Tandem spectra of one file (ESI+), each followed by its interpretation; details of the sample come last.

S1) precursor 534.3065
- 69.0341: 4 <C4H5O+>
- 111.0443: 4 <C6H7O2+>
- 119.0858: 100 <C9H11+>
- 129.0548: 3
- 133.0650: 4 <C9H9O+>
- 221.1024: 5 <C9H17O6+>
- 279.9289: 3
- 355.1747: 6
- 489.2478: 25
- 534.3055: 11 <C29H44NO8+ precursor>
Which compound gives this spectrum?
Tentative composition C29H44NO8+. Confidence 0.70. CE 30.

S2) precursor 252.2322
- 55.0549: 36 <C4H7+>
- 67.0549: 60 <C5H7+>
- 69.0705: 55 <C5H9+>
- 81.0704: 94 <C6H9+>
- 83.0861: 36 <C6H11+>
- 95.0860: 100 <C7H11+>
- 109.1015: 55 <C8H13+>
- 217.1951: 88 <C16H25+ (H2O + NH3 lost)>
- 235.2057: 59 <C16H27O+ (NH3 lost)>
- 252.2322: 64 <C16H30NO+ precursor>
What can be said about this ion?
A weak lead: FA 16:2 amide, C16H29NO, [M+H]+. Confidence 0.54. CE 30.

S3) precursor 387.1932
- 57.0706: 8 <C4H9+>
- 71.0497: 10 <C4H7O+>
- 83.0496: 17 <C5H7O+>
- 101.0601: 8 <C5H9O2+>
- 175.0153: 76
- 227.0465: 6 <C12H7N2O3+>
- 231.0780: 9 <C12H11N2O3+>
- 275.0677: 12 <C13H11N2O5+>
- 331.1300: 100 <C17H19N2O5+ (C4H8 lost)>
- 387.1928: 47 <C21H27N2O5+ precursor>
Which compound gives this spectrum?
Tentative composition C21H27N2O5+. Confidence 0.75. CE 30.

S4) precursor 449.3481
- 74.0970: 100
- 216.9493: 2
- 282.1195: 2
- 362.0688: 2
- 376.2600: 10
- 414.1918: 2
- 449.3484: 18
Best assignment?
Small ions: 74.0970 C4H12N+. Candidate ion formulas, none certain: C25H45N4O3+ (60% of fragment height). CE 30.

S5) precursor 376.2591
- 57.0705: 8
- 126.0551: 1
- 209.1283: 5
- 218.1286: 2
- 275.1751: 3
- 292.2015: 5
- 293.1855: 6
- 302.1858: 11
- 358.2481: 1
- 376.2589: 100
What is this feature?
Composition C21H34N3O3+; not identified further. CE 30.

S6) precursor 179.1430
- 59.0498: 16 <C3H7O+>
- 81.0705: 8 <C6H9+ (C6H10O lost)>
- 91.0547: 4 <C7H7+ (C5H12O lost)>
- 95.0860: 9 <C7H11+ (C5H8O lost)>
- 109.0651: 15 <C7H9O+ (C5H10 lost)>
- 119.0857: 15 <C9H11+ (C3H8O lost)>
- 155.9747: 4
- 161.0961: 16
- 164.0402: 5
- 179.1429: 100 <C12H19O+ precursor>
Which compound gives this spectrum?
C12H19O+; most likely C12H18O as [M+H]+. No structure assigned. Confidence 0.88. CE 30.

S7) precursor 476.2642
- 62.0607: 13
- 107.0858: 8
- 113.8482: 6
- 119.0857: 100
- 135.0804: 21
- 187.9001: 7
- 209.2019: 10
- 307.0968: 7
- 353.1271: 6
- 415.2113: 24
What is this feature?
Small ions: 135.0804 C9H11O+, 119.0857 C9H11+, 107.0858 C8H11+. CE 30.

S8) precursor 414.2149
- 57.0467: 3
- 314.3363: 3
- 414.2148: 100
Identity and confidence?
Tentative composition C21H33KN3O3+. Another ion of the same compound would help confirm this. CE 30.

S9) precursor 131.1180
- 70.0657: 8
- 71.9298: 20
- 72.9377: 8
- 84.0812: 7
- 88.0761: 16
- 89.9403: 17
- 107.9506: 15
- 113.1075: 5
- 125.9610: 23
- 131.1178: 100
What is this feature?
Composition C6H15N2O+; not identified further. CE 30.

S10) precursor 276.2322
- 79.0548: 34 <C6H7+>
- 81.0704: 31 <C6H9+>
- 93.0703: 46 <C7H9+>
- 95.0858: 34 <C7H11+>
- 121.1013: 31 <C9H13+>
- 135.1169: 52 <C10H15+>
- 149.1324: 58 <C11H17+>
- 241.1948: 30
- 259.2053: 64
- 276.2322: 100 <C18H30NO+ precursor>
What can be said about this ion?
Tentative composition C18H30NO+. Confidence 0.59. CE 30.

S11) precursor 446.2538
- 69.0341: 5 <C4H5O+>
- 83.0496: 2
- 107.0860: 10 <C8H11+>
- 111.0445: 3
- 119.0858: 100 <C9H11+>
- 129.0548: 3
- 135.0806: 28 <C9H11O+>
- 281.1385: 5 <C15H21O5+>
- 415.2114: 16
What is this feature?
C25H36NO6+; most likely C25H32O6 as [M+NH4]+. No structure assigned. Confidence 0.90. CE 30.
Ranked candidates for C25H32O6 [M+NH4]+: Cc1ccc(C2OC(C(O)CO)C3OC(c4ccc(C)c(C)c4)OC(C)C3O2)cc1C (13%); Cc1ccc(C2OC3COC(c4ccc(C(C)C)cc4)OC3C(C(O)CO)O2)cc1C (9%); Cc1ccc(C2OCC3OC(c4ccc(C(C)C)cc4)OC(C(O)CO)C3O2)cc1C (5%); none of these (73%)

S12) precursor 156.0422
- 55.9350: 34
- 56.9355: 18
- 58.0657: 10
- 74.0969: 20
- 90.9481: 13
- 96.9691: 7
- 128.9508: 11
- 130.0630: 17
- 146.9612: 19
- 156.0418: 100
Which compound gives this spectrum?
Losses from the precursor: C3H9N to 96.9691, H3PO4 to 58.0657. Small ions: 58.0657 C3H8N+. CE 30.

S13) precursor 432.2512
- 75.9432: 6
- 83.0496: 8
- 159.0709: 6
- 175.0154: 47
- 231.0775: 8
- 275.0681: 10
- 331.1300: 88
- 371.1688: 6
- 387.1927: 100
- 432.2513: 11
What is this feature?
Small ions: 83.0496 C5H7O+. CE 30.

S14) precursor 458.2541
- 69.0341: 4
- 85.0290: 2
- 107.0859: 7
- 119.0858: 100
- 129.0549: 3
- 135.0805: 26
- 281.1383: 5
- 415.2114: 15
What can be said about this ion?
Candidate ion formulas, none certain: C26H36NO6+ (69% of fragment height). Under C26H36NO6+: fragment formulas: 281.1383 C15H21O5+, 135.0805 C9H11O+, 119.0858 C9H11+, 107.0859 C8H11+. CE 30.

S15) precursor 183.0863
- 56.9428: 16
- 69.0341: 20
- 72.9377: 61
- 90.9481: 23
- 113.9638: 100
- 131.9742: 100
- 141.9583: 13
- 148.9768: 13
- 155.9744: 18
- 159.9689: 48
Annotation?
Composition C6H15O6+; not identified further. Much of the strong signal is not assigned to this ion. CE 30.

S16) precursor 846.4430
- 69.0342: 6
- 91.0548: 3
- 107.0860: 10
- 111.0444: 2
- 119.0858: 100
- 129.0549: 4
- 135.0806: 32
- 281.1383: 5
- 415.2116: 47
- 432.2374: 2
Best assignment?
Small ions: 135.0806 C9H11O+, 119.0858 C9H11+, 107.0860 C8H11+. CE 30.

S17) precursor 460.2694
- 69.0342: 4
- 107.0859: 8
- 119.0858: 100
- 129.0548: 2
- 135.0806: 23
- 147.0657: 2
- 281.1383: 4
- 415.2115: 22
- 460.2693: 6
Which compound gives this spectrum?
Small ions: 135.0806 C9H11O+, 119.0858 C9H11+, 107.0859 C8H11+. CE 30.

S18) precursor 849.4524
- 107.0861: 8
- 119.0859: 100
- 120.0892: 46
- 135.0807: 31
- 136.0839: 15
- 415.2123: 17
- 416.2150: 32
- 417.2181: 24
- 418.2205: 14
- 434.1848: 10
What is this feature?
Small ions: 135.0807 C9H11O+, 119.0859 C9H11+, 107.0861 C8H11+. CE 30.

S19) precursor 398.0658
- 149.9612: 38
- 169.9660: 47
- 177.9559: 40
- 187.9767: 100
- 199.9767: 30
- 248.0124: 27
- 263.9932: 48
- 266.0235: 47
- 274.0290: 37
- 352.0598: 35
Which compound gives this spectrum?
Reads as inorganic or metal-containing ion. Confidence 0.80. CE 30.

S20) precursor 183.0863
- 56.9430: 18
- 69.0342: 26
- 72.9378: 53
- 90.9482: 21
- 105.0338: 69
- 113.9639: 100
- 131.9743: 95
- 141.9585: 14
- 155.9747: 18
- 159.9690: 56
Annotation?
Composition C6H15O6+; not identified further. Much of the strong signal is not assigned to this ion. CE 30.

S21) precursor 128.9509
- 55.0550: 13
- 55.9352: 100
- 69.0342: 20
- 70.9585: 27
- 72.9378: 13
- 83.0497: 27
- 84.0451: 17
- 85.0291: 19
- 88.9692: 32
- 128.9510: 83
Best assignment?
Reads as inorganic or metal-containing ion. Confidence 0.80. CE 30.

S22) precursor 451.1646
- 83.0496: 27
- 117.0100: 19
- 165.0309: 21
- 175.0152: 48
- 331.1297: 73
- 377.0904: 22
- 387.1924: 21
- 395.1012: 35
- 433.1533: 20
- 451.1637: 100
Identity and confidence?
Tentative composition C19H33O8P2+. CE 30.

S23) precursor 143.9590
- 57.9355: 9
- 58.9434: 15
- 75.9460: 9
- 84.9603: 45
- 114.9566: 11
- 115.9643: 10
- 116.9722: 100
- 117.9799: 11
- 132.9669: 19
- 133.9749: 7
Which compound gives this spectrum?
Reads as inorganic or metal-containing ion. Confidence 0.80. CE 30.

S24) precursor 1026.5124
- 71.0497: 53 <C4H7O+>
- 85.0288: 100 <C4H5O2+>
- 95.0860: 26 <C7H11+>
- 107.0857: 23 <C8H11+>
- 109.1014: 27 <C8H13+>
- 111.0442: 32 <C6H7O2+>
- 129.0546: 49 <C6H9O3+>
- 147.0649: 24 <C6H11O4+>
- 271.2415: 56
- 293.1224: 43
Which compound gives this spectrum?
[M+NH4]+ of C47H76O23; a weak lead is C=CC(C)(CCC=C(C)CCC=C(C)CCC=C(C)COC1OC(COC(=O)CC(=O)O)C(OC2OC(C)C(O)C(O)C2O)C(O)C1O)OC1OC(CO)C(OC2OC(C)C(O)C(O)C2O)C(O)C1O or something close to it. Confidence 0.52. CE 30.
Ranked candidates for C47H76O23 [M+NH4]+: C=CC(C)(CCC=C(C)CCC=C(C)CCC=C(C)COC1OC(COC(=O)CC(=O)O)C(OC2OC(C)C(O)C(O)C2O)C(O)C1O)OC1OC(CO)C(OC2OC(C)C(O)C(O)C2O)C(O)C1O (40%); Nicotianoside IV, C=CC(C)(CCC=C(C)CCC=C(C)CCC=C(C)COC1OC(CO)C(OC2OC(C)C(O)C(O)C2O)C(O)C1O)OC1OC(COC(=O)CC(=O)O)C(OC2OC(C)C(O)C(O)C2O)C(O)C1O (14%); none of these (46%)

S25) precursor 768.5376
- 293.1860: 4
- 302.1856: 5
- 376.2589: 100
- 393.2859: 15 <C19H35N7O2+•>
- 394.2697: 4
Which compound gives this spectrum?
Likely CC(C)(C)C(=O)Nc1cc(NC(=O)C(C)(C)C)cc(NC(=O)C(C)(C)C)c1 (C21H33N3O3, [2M+NH4]+). Likely class: Benzene and substituted derivatives. Another ion of the same compound would help confirm this. Confidence 0.70. CE 30.

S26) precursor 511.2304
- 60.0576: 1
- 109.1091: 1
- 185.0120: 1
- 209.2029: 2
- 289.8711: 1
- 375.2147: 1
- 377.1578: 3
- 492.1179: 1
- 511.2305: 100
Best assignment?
Tentative composition C27H36NaO8+. CE 30.

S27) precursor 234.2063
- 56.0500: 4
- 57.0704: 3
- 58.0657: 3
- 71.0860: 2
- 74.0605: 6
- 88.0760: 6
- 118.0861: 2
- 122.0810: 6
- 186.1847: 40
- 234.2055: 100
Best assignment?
Small ions: 88.0760 C4H10NO+, 74.0605 C3H8NO+, 71.0860 C5H11+, 58.0657 C3H8N+, 57.0704 C4H9+. CE 30.

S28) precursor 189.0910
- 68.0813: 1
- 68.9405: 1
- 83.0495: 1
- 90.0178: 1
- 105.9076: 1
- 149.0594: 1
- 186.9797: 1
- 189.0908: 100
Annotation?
C12H13O2+; most likely C12H12O2 as [M+H]+. No structure assigned. CE 30.

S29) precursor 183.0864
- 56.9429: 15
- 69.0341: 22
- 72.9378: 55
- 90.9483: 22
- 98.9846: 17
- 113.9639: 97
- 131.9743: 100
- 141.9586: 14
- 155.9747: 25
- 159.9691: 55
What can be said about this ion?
Composition C6H15O6+; not identified further. Much of the strong signal is not assigned to this ion. CE 30.

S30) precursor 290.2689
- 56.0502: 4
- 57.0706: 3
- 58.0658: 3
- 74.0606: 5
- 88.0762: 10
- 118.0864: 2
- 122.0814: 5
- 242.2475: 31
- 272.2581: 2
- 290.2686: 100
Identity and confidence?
C16H36NO3+; most likely C16H35NO3 as [M+H]+. No structure assigned. CE 30.

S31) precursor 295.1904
- 57.0706: 29 <C4H9+>
- 83.0861: 11 <C6H11+>
- 85.0289: 73 <C4H5O2+>
- 101.0238: 27 <C4H5O3+>
- 139.1115: 19 <C9H15O+>
- 175.1117: 30 <C12H15O+>
- 193.1221: 24 <C12H17O2+>
- 221.1171: 100 <C13H17O3+ (C4H10O lost)>
- 239.1278: 30 <C13H19O4+ (C4H8 lost)>
- 295.1900: 48 <C17H27O4+ precursor>
Annotation?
C17H27O4+; most likely C17H26O4 as [M+H]+. No structure assigned. Confidence 0.88. CE 30.

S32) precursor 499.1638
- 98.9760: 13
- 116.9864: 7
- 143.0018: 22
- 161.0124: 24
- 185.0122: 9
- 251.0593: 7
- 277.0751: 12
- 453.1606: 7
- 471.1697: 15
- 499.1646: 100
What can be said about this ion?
Losses from the precursor: CO to 471.1697, CH2O2 to 453.1606. CE 30.

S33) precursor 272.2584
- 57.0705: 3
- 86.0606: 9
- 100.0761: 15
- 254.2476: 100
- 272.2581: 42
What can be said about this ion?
C16H34NO2+; most likely C16H33NO2 as [M+H]+. No structure assigned. CE 30.

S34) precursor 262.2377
- 56.0502: 5 <C3H6N+>
- 57.0706: 3 <C4H9+>
- 58.0658: 4 <C3H8N+>
- 74.0607: 6 <C3H8NO+>
- 85.1018: 2
- 88.0762: 7 <C4H10NO+>
- 118.0864: 3 <C5H12NO2+>
- 122.0813: 5 <C4H12NO3+>
- 214.2164: 39 <C13H28NO+ (CH4O2 lost)>
- 262.2375: 100 <C14H32NO3+ precursor>
What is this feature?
[M+H]+ of C14H31NO3; a weak lead is N,N-bis(2-hydroxyethyl)decan-1-amine oxide, CCCCCCCCCC[N+]([O-])(CCO)CCO or something close to it. Confidence 0.65. CE 30.
Ranked candidates for C14H31NO3 [M+H]+: N,N-bis(2-hydroxyethyl)decan-1-amine oxide, CCCCCCCCCC[N+]([O-])(CCO)CCO (65%); none of these (35%)
